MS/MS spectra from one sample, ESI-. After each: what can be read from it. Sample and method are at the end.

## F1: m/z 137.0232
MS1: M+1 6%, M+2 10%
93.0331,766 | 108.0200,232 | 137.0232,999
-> Reads as inorganic or metal-containing ion. This scan alone may not settle the call. Confidence 0.78. Eluted at 1617 s. Energy setting: 21.5.

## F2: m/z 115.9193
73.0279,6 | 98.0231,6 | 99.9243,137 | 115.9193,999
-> Reads as inorganic or metal-containing ion. Confidence 0.80. Eluted at 1621 s. Energy setting: 21.5.

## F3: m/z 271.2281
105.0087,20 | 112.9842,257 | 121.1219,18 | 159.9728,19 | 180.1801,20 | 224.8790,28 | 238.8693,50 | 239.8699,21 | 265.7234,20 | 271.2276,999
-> Tentative composition C16H31O3-. This scan alone may not settle the call. The spectrum may be mixed. Eluted at 1619 s. Energy setting: 21.5.

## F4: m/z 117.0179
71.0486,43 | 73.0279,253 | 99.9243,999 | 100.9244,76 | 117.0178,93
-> Reads as inorganic or metal-containing ion. Confidence 0.80. The spectrum may be mixed. Eluted at 1623 s. Energy setting: 21.5.

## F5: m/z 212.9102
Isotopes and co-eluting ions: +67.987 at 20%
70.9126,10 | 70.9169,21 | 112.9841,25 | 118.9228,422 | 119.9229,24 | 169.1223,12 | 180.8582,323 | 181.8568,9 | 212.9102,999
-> Reads as inorganic or metal-containing ion. Confidence 0.80. Eluted at 1618 s. Energy setting: 21.5.

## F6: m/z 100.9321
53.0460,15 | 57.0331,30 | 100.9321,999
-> Reads as inorganic or metal-containing ion. This scan alone may not settle the call. Confidence 0.78. Eluted at 1621 s. Energy setting: 21.5.

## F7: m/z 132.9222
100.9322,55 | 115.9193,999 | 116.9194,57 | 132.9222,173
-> Reads as inorganic or metal-containing ion. This scan alone may not settle the call. Confidence 0.76. Eluted at 1618 s. Energy setting: 21.5.

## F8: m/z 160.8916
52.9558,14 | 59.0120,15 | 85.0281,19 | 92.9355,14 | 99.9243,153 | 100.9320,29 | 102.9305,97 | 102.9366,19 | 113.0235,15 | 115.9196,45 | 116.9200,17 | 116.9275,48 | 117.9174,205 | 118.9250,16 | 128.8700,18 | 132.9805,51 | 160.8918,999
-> Reads as inorganic or metal-containing ion. Confidence 0.80. The spectrum may be mixed. Eluted at 1623 s. Energy setting: 21.5.

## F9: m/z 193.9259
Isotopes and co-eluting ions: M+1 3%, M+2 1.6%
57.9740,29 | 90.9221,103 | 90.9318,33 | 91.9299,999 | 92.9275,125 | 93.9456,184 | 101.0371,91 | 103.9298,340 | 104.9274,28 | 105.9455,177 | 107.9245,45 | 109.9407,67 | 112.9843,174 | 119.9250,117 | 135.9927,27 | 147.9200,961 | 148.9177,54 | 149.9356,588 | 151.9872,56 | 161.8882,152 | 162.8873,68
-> Reads as inorganic or metal-containing ion. Confidence 0.80. Eluted at 1619 s. Energy setting: 21.5.

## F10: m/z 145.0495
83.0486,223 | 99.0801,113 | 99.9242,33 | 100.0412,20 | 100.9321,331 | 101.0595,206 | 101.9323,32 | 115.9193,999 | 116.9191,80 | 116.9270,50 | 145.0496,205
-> Reads as inorganic or metal-containing ion. This scan alone may not settle the call. Confidence 0.78. The spectrum may be mixed. Eluted at 1623 s. Energy setting: 21.5.

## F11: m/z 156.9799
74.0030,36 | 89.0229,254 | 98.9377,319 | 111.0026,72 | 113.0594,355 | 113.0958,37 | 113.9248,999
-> Reads as inorganic or metal-containing ion. This scan alone may not settle the call. Confidence 0.78. The spectrum may be mixed. Eluted at 1618 s. Energy setting: 21.5.

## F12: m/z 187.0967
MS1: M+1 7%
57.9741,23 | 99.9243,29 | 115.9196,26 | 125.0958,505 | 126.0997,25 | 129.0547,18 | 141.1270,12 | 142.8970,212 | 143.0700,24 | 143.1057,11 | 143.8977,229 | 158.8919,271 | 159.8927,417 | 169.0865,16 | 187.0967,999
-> Reads as inorganic or metal-containing ion. This scan alone may not settle the call. Confidence 0.78. Eluted at 1619 s. Energy setting: 21.5.

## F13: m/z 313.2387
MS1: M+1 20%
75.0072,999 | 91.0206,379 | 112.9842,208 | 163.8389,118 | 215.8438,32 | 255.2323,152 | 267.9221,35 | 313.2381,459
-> Ion C18H33O4-, likely [M-H]- of C18H34O4; structure open. Much of the strong signal is not assigned to this ion. Eluted at 1623 s. Energy setting: 21.5.

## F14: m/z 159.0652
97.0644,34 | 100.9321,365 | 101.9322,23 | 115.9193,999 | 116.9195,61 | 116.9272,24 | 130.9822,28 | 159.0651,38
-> Reads as inorganic or metal-containing ion. Confidence 0.80. The spectrum may be mixed. Eluted at 1618 s. Energy setting: 21.5.

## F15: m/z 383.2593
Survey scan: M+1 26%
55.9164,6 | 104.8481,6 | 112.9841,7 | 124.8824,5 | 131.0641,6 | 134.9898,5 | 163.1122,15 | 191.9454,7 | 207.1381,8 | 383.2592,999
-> Tentative composition C25H35O3-. Eluted at 1623 s. Energy setting: 21.5.

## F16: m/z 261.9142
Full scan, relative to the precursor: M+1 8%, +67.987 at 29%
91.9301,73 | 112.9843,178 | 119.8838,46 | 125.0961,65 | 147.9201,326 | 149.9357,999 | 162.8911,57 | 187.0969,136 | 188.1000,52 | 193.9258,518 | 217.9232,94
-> Reads as inorganic or metal-containing ion. Confidence 0.80. Eluted at 1622 s. Energy setting: 21.5.

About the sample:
Sample origin: Solanum lycopersicum
Mass spectrometer: Thermo Q Exactive Plus Orbitrap
Method: C30 reversed phase, negative mode
Material: roots
Treatment: hypoxia (48 h waterlogging)
Strain: Moneymaker
Extract: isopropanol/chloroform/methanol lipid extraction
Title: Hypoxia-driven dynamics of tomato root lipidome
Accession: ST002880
